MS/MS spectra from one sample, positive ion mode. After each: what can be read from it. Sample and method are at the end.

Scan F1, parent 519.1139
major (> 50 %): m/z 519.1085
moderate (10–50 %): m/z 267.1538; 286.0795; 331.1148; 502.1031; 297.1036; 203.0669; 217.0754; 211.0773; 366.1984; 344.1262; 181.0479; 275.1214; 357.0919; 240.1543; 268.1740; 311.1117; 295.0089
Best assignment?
Ion formula probably C22H24NaO13+. Another ion of the same compound would help confirm this. RT 3.1 min.

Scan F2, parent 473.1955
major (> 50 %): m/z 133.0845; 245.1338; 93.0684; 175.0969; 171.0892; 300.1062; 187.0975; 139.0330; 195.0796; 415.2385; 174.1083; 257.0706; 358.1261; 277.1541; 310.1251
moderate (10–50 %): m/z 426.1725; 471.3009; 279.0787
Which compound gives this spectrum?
Ion formula probably C20H34NaO11+. Another ion of the same compound would help confirm this. RT 3.6 min.

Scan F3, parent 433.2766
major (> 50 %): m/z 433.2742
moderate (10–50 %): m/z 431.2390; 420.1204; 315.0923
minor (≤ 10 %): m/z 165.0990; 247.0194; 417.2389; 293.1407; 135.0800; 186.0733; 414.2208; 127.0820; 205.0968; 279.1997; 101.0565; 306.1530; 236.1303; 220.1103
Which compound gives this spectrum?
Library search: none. No formula scored well. RT 3.9 min.

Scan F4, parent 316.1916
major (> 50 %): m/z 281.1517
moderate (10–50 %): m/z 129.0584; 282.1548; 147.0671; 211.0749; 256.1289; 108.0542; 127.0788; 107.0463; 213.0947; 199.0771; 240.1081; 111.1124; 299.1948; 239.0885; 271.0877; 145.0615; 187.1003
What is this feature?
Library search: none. Tentative formulas, best first: C19H26NO3+ 0.19. RT 4.7 min.

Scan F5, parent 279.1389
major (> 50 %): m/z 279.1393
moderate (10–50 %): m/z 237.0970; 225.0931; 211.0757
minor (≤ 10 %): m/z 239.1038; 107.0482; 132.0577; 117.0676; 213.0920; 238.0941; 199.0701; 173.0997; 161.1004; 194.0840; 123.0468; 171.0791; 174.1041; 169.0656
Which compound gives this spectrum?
Ion formula probably C19H19O2+. A better scan would help confirm this. RT 4.7 min.

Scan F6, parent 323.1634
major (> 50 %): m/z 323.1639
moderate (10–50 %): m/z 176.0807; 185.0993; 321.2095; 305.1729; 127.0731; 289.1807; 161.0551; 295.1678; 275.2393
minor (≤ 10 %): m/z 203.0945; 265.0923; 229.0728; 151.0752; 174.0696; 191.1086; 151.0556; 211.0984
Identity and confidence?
Ion formula probably C21H23O3+. A better scan would help confirm this. Some main peaks are unassigned, so the spectrum may be mixed. RT 5.2 min.

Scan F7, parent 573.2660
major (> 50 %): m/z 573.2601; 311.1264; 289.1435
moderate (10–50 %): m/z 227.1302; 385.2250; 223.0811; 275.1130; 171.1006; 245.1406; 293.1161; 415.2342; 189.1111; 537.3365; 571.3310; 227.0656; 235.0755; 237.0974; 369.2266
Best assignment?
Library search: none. No formula scored well. RT 5.4 min.

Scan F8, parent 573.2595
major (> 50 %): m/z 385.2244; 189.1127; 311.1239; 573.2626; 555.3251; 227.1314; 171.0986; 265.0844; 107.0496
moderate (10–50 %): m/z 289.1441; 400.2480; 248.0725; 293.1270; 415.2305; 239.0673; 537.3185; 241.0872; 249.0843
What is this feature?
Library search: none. No formula scored well. By mass alone: 107.0496 C7H7O+. RT 5.4 min.

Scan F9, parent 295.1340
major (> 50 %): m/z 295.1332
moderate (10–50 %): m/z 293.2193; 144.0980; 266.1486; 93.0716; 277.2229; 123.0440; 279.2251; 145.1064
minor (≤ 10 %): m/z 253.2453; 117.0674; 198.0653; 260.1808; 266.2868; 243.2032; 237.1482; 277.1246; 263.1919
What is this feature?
Ion formula probably C19H19O3+. Another ion of the same compound would help confirm this. RT 5.7 min.

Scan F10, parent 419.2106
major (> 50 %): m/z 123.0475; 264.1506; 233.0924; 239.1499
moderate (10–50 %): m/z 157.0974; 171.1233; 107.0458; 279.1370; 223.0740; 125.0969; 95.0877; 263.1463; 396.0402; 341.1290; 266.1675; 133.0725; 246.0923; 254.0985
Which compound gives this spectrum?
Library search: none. No formula scored well. By mass alone: 125.0969 C8H13O+. RT 6.7 min.

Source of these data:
Source: Homo sapiens
Acquired on: maXis
Preparation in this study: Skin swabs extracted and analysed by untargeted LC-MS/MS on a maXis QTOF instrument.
Clinical group: psoriasis
Material: skin swab
Dataset: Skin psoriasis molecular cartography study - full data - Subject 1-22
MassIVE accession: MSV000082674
